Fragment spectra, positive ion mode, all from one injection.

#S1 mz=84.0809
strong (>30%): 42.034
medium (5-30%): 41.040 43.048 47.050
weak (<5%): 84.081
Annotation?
Ion formula probably C5H10N+. This ion alone may not settle the call. Confidence 0.85. Retention 432 s.
Assigned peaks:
84.081 C5H10N+ (precursor)
42.034 C2H4N+

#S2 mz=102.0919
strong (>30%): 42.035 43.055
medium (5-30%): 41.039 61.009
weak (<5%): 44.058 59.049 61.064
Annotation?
Ion formula probably C5H12NO+. Confidence 0.87. Retention 139 s.
Assigned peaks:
43.055 C3H7+
42.035 C2H4N+
41.039 C3H5+

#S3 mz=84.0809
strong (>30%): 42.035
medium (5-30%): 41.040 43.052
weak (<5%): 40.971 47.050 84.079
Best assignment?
Ion formula probably C5H10N+. This ion alone may not settle the call. Confidence 0.85. Retention 121 s.
Assigned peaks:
42.035 C2H4N+

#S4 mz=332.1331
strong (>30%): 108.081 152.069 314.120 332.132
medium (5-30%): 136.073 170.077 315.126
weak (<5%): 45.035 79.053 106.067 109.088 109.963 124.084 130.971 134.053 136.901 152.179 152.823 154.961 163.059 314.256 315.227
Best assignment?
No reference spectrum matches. Tentative formulas, best first: C12H23NNaO8+ (score 0.27, explains 65%). Precursor loses H2O to 314.120, C6H12O6 to 152.069. By mass alone: 108.081 C7H10N+. Retention 456 s.

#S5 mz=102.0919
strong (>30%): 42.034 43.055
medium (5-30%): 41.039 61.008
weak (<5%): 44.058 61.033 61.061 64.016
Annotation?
Ion formula probably C5H12NO+. Confidence 0.87. Retention 465 s.
Assigned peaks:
43.055 C3H7+
42.034 C2H4N+
41.039 C3H5+

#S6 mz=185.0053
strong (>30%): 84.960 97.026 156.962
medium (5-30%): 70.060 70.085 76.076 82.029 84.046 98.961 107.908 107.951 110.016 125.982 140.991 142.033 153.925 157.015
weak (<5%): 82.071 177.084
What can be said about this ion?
Ion formula probably C5H6NaO6+. This ion alone may not settle the call. Some main peaks are unassigned, so the spectrum may be mixed. Retention 406 s.

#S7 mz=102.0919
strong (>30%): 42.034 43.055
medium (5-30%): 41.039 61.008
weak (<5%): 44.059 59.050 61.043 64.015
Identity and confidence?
Ion formula probably C5H12NO+. Confidence 0.87. Retention 352 s.
Assigned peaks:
43.055 C3H7+
42.034 C2H4N+
41.039 C3H5+

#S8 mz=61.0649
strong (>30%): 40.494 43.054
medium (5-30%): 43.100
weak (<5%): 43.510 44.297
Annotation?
Composition C3H9O+; not identified further. This scan alone may not settle the call. Retention 108 s.

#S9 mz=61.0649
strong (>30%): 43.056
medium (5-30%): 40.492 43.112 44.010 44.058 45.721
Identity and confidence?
Ion formula probably C3H9O+. This scan alone may not settle the call. Retention 101 s.

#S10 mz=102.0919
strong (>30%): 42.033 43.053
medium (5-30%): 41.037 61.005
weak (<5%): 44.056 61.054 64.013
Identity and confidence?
Composition C5H12NO+; not identified further. This ion alone may not settle the call. Retention 545 s.

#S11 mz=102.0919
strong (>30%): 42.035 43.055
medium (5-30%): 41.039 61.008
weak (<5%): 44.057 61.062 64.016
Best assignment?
Ion formula probably C5H12NO+. Confidence 0.87. Retention 601 s.
Assigned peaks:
43.055 C3H7+
42.035 C2H4N+
41.039 C3H5+

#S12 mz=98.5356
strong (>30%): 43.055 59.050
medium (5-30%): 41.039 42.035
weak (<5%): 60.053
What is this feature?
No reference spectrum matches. Formula: undetermined. Retention 611 s.

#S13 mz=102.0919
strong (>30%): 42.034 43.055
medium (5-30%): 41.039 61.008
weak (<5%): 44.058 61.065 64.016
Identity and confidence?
Ion formula probably C5H12NO+. Confidence 0.87. Retention 75 s.
Assigned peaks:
43.055 C3H7+
42.034 C2H4N+
41.039 C3H5+

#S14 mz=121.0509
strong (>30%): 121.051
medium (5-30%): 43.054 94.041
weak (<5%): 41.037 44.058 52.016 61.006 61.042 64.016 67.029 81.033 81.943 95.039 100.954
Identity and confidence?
Ion formula probably C5H5N4+. This spectrum alone may not be enough to confirm it. Retention 37 s.

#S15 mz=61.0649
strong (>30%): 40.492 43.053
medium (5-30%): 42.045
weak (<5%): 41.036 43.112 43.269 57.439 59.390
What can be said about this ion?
Ion formula probably C3H9O+. This scan alone may not settle the call. Retention 548 s.

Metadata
Species: Fraxinus excelsior
Acquired on: 6520 Q-TOF LC/MS (Agilent)
Material: leaf
Health: low susceptibility to ash dieback (tolerant)
Genotype: tree genotype A
Extract: 80% methanol
Study: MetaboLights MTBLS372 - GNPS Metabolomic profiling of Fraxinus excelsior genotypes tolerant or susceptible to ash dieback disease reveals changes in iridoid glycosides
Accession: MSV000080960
